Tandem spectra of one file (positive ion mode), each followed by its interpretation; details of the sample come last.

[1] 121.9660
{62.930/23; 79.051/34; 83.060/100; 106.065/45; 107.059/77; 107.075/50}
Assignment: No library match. No confident formula. RT 789 s.

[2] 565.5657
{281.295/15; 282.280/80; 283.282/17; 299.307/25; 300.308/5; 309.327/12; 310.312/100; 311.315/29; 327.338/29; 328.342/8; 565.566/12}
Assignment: [M+H]+ of C36H72N2O2; a weak lead is N-[2-(hexadecanoylamino)ethyl]octadecanamide, CCCCCCCCCCCCCCCCCC(=O)NCCNC(=O)CCCCCCCCCCCCCCC or something close to it. Class: Fatty Acyls. Confidence 0.52. RT 606 s.
Structure candidates for C36H72N2O2 [M+H]+, most likely first: N-[2-(hexadecanoylamino)ethyl]octadecanamide, CCCCCCCCCCCCCCCCCC(=O)NCCNC(=O)CCCCCCCCCCCCCCC: 0.43 | not listed: 0.57

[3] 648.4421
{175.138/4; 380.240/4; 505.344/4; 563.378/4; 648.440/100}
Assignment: Tentative composition C39H63NNaO3S+. Confidence 0.60. RT 683 s.

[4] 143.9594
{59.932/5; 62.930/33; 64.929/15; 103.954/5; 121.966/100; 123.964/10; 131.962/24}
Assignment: Reads as inorganic or metal-containing ion. Confidence 0.80. RT 767 s.

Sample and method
Mass spectrometer: maXis
Sample: method: C18 RP-UHPLC, positive, maXis Impact; run type: blank
Project: GFOP - Food - Plate7 cheese
